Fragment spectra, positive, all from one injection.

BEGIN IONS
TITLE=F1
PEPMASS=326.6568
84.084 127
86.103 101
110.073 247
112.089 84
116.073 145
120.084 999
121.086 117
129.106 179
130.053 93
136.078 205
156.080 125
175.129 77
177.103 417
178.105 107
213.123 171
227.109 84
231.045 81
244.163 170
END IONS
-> Unassigned. Retention 2.3 min.

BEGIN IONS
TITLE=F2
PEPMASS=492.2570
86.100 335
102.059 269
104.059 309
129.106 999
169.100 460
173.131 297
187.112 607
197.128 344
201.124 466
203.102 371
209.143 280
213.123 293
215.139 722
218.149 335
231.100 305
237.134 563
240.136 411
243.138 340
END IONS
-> No confident match or formula. Retention 2.8 min.

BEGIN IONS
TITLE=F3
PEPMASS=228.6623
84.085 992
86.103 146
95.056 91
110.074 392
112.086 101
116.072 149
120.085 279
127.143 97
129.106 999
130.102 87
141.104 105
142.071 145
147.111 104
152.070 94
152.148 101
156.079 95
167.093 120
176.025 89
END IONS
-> No confident match or formula. Retention 2.5 min.

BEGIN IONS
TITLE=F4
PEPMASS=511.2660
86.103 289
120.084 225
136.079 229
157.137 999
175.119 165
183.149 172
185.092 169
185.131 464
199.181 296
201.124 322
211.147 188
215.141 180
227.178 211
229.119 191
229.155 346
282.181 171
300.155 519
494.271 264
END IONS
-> No annotation. Retention 3.7 min.

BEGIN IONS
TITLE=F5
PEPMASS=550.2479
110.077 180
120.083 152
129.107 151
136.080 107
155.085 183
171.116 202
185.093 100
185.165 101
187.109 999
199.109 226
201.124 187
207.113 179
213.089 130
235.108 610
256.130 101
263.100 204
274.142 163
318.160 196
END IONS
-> C25H36N5O9+; most likely C25H35N5O9 as [M+H]+. No structure assigned. A better scan would help confirm this. Estimated probability 0.91. Retention 3.0 min.
Structure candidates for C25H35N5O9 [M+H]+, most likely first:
- CC(NC(=O)C1CCCN1C(=O)C(NC(=O)C(Cc1ccccc1)NC(=O)C(N)CC(=O)O)C(C)O)C(=O)O (in silico): 19%
- something else: 81%

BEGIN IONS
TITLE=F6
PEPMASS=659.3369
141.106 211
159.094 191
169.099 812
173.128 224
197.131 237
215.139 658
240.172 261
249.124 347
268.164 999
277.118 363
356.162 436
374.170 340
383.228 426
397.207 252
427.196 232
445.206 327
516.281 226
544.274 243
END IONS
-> Peaks explained: 356.162 C19H22N3O4+, 277.118 C14H17N2O4+, 215.139 C10H19N2O3+. C32H47N6O9+; most likely C32H46N6O9 as [M+H]+. No structure assigned. Estimated probability 0.89. Retention 3.8 min.
Structure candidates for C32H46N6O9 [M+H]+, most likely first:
- CC(NC(=O)C1CCCN1C(=O)C(Cc1ccccc1)NC(=O)C(N)CCC(=O)O)C(=O)NC(C(=O)N1CCCC1C(=O)O)C(C)C (in silico): 22%
- something else: 78%

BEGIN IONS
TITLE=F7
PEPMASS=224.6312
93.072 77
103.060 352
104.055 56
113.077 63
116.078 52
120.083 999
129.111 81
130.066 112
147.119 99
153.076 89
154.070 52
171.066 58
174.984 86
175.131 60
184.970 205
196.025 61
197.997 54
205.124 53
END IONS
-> No annotation. Retention 2.4 min.

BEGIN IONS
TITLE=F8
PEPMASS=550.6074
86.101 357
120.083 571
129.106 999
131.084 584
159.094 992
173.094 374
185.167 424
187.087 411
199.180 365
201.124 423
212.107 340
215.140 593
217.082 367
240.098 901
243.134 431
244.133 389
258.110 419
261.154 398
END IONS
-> Unassigned. Retention 3.4 min.

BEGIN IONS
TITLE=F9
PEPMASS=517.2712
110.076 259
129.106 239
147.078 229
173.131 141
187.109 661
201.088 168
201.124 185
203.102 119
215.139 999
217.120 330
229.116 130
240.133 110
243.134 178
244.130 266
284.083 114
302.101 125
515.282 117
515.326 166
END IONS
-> No annotation. Retention 2.7 min.

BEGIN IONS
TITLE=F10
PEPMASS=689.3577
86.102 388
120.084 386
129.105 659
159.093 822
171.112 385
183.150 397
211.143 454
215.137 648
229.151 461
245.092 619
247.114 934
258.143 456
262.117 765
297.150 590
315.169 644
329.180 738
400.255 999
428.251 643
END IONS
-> Unassigned. Retention 3.8 min.

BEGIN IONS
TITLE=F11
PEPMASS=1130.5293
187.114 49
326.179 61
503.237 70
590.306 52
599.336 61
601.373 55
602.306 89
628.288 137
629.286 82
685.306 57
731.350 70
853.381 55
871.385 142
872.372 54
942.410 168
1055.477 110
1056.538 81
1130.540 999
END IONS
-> Precursor loses C2H2O3 to 1056.538. Retention 3.3 min.

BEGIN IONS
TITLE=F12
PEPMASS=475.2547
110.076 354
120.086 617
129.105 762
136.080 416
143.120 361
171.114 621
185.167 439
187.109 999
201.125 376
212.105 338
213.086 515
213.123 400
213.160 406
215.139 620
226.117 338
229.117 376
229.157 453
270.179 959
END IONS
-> Unassigned. Retention 3.4 min.

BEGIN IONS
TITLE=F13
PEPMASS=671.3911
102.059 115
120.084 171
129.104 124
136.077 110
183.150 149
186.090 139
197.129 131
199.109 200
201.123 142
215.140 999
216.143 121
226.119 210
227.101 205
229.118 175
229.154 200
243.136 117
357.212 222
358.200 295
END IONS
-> C31H55N6O10+; most likely C31H54N6O10 as [M+H]+. No structure assigned. A better scan would help confirm this. Estimated probability 0.85. Retention 3.8 min.

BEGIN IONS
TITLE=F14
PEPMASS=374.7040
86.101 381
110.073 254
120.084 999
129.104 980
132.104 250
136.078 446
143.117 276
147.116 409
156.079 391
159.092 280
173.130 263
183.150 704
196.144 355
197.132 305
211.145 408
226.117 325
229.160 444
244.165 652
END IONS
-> Low-mass fragments fit 159.092 C10H11N2+, 147.116 C11H15+. Commonly read as 159.092 (tryptophan immonium), though other structures fit. Retention 3.1 min.

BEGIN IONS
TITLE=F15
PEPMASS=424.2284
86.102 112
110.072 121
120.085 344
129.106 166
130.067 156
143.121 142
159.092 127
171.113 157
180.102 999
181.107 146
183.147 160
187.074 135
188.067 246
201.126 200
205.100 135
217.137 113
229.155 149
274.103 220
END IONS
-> Low-mass fragments fit 171.113 C8H15N2O2+, 159.092 C10H11N2+. Retention 3.9 min.

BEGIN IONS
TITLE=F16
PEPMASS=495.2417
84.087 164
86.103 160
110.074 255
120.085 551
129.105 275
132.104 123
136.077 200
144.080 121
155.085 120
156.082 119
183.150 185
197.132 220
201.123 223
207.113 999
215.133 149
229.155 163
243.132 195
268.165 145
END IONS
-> Peaks explained: 207.113 C11H15N2O2+, 201.123 C9H17N2O3+. Ion formula probably C23H35N4O8+. Retention 3.8 min.

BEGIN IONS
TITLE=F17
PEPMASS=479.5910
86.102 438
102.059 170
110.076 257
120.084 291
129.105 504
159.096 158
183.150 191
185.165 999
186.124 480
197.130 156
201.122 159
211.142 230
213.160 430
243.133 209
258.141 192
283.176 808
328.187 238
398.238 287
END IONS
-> Unassigned. Retention 3.3 min.

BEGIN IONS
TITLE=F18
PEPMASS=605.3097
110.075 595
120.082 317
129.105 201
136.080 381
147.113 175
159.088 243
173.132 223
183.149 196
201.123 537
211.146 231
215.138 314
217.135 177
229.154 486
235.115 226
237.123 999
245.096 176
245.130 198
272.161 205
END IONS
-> Low-mass fragments fit 173.132 C13H17+, 147.113 C6H15N2O2+. Retention 3.5 min.

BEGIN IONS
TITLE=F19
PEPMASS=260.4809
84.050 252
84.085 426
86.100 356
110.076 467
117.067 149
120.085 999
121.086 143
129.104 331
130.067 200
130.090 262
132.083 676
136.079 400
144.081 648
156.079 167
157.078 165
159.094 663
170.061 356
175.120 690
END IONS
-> Unassigned. Retention 2.5 min.

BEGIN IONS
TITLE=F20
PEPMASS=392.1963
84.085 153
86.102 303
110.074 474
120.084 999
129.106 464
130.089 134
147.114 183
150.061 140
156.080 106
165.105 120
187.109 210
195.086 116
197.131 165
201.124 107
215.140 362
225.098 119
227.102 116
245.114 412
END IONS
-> No annotation. Retention 2.8 min.

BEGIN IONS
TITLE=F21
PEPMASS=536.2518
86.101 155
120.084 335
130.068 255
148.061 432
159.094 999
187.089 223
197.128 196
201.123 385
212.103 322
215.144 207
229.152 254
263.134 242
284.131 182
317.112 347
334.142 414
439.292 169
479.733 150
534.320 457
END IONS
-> Unknown. Retention 3.8 min.

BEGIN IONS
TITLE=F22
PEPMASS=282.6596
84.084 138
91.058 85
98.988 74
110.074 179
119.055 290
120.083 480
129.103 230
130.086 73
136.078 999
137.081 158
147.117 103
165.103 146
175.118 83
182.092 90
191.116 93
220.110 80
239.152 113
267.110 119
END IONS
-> Unknown. Retention 1.6 min.

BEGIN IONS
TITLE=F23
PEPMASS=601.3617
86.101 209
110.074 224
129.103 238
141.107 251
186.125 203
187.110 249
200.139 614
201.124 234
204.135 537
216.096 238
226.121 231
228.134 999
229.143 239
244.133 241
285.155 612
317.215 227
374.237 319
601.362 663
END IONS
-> Not annotated. Retention 2.8 min.

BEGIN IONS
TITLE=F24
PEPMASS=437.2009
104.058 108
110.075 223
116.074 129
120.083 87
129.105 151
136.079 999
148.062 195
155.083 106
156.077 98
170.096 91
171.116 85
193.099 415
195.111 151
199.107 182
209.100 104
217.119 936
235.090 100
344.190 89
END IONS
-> Low-mass fragments fit 171.116 C13H15+, 156.077 C6H10N3O2+. Retention 2.5 min.

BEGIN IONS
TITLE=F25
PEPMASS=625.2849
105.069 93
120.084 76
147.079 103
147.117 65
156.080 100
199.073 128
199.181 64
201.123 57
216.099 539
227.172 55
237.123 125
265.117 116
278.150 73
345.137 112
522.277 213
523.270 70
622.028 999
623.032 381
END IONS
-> Low-mass fragments fit 147.117 C11H15+. Retention 3.7 min.

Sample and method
Sample origin: Mus musculus
Instrument: maXis 4G
Study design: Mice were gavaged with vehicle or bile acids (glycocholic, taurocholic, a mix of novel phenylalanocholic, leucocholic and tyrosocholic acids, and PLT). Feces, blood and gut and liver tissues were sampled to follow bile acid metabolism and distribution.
Treatment: PLT bile acid gavage
Extract: methanol-water (7:3)
Material: duodenum
Title: Bile acids gavage experiment
Tags: bile acids, mice
Repository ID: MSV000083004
